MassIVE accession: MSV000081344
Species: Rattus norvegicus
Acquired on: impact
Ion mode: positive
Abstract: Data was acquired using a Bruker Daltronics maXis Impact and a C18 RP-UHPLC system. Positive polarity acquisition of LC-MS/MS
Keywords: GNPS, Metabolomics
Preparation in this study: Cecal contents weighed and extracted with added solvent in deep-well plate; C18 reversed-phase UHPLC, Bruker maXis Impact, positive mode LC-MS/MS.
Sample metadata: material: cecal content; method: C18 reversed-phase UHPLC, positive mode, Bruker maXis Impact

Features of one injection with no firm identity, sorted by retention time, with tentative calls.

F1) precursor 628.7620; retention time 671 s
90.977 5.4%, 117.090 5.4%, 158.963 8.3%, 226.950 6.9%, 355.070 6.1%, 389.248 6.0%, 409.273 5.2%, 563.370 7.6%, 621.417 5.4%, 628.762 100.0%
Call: Reads as inorganic or metal-containing ion. This scan alone may not settle the call. Confidence 0.78.

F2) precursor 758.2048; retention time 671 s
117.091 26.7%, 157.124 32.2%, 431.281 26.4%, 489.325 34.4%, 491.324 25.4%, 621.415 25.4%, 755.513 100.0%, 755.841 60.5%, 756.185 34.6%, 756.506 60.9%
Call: By mass alone: 117.091 C6H13O2+.

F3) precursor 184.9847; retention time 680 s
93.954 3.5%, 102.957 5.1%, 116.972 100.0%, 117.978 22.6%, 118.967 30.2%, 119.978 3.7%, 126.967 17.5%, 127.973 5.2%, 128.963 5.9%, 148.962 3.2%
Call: Reads as inorganic or metal-containing ion. Confidence 0.80.

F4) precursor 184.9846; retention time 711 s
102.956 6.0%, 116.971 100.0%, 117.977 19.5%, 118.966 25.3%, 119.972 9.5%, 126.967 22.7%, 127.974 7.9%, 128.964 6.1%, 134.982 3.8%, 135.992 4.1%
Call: Reads as inorganic or metal-containing ion. Confidence 0.80.

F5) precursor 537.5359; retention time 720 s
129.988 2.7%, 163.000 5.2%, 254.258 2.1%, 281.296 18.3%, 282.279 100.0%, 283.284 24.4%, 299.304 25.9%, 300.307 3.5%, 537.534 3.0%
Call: [M+H]+ of C34H68N2O2; a weak lead is N-[2-(hexadecanoylamino)ethyl]hexadecanamide, CCCCCCCCCCCCCCCC(=O)NCCNC(=O)CCCCCCCCCCCCCCC or something close to it. Likely class: Fatty Acyls. Confidence 0.68.
Ranked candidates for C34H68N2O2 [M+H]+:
N-[2-(hexadecanoylamino)ethyl]hexadecanamide, CCCCCCCCCCCCCCCC(=O)NCCNC(=O)CCCCCCCCCCCCCCC 68%
none of these 32%
Annotated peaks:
282.279 C18H36NO+
299.304 C18H39N2O+
537.534 precursor

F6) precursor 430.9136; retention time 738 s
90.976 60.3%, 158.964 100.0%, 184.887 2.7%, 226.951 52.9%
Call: Likely salt cluster ion: C6H6O12Na7+. Confidence 0.84.

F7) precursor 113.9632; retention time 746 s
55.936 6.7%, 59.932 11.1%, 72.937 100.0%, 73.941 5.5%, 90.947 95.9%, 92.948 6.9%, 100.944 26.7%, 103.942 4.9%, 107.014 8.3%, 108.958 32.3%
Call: Reads as inorganic or metal-containing ion. Confidence 0.80.

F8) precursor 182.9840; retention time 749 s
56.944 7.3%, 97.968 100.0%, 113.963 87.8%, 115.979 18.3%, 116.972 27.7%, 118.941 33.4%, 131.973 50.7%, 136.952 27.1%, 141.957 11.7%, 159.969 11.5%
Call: Reads as inorganic or metal-containing ion. Confidence 0.80.
